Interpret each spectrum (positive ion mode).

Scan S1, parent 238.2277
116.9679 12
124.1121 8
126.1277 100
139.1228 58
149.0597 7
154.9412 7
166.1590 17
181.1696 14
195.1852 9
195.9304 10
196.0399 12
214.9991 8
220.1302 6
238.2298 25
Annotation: Formula candidates: C14H28N3+ 0.50. Top candidate: [M+H]+ of C14H27N3. Assuming C14H28N3+: assigned ions: 195.1852 C12H23N2+, 181.1696 C11H21N2+, 166.1590 C11H20N+, 139.1228 C8H15N2+, 126.1277 C8H16N+, 124.1121 C8H14N+. Eluted at 62 s.

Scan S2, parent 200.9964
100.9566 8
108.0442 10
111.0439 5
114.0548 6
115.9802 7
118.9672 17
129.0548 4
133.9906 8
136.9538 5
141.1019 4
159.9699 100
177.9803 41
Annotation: Reads as inorganic or metal-containing ion. Estimated probability 0.80. Eluted at 109 s.

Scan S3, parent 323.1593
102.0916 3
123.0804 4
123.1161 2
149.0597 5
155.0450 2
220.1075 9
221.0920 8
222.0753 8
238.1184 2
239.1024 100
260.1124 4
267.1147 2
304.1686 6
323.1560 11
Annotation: Formula candidates: C16H23N2O5+ 0.22. Eluted at 177 s.

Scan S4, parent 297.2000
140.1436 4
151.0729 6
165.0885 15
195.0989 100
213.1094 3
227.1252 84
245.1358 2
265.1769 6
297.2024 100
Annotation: Best ion formula, uncertain: C15H30NaO4+. Estimated probability 0.69. Eluted at 230 s.
Assigned peaks: 151.0729: C7H12NaO2+ loss of C8H18O2 | 165.0885: C8H14NaO2+ loss of C7H16O2 | 195.0989: C9H16NaO3+ loss of C6H14O | 227.1252: C10H20NaO4+ loss of C5H10 | 265.1769: C14H26NaO3+ loss of CH4O | 297.2024: C15H30NaO4+ precursor

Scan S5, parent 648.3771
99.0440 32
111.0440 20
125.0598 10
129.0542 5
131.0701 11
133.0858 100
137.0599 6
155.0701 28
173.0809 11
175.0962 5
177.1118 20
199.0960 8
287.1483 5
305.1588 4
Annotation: Ion C28H58NO15+, likely [M+NH4]+ of C28H54O15; structure open. Estimated probability 0.78. Eluted at 240 s.
Assigned peaks: 99.0440: C5H7O2+ | 111.0440: C6H7O2+ | 125.0598: C7H9O2+ | 129.0542: C6H9O3+ | 131.0701: C6H11O3+ | 133.0858: C6H13O3+ | 137.0599: C8H9O2+ | 155.0701: C8H11O3+ | 173.0809: C8H13O4+ | 175.0962: C8H15O4+ | 177.1118: C8H17O4+ | 199.0960: C10H15O4+ | 287.1483: C14H23O6+ | 305.1588: C14H25O7+

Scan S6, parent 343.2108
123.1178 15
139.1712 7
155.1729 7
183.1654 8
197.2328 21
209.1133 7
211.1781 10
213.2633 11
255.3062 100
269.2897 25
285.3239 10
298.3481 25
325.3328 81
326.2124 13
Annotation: Low-mass fragments fit 123.1178 C9H15+. Eluted at 297 s.

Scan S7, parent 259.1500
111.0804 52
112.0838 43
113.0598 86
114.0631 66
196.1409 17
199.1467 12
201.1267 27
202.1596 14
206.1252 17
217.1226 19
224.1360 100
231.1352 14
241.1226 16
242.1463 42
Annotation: No annotation. Eluted at 313 s.

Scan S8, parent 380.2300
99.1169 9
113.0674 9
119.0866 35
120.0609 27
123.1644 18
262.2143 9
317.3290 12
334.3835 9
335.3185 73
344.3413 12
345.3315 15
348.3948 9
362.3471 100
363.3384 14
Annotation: Low-mass fragments fit 119.0866 C9H11+, 99.1169 C7H15+. Eluted at 326 s.

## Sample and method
Organism: Homo sapiens
Mass spectrometer: LTQ Orbitrap Velos
Sample: treatment: icMERS-CoV infection; material: primary human airway epithelial cells; time: 24 h; method: lipidomics LC-MS/MS positive mode, HSS T3 column, LTQ Orbitrap Velos
Study: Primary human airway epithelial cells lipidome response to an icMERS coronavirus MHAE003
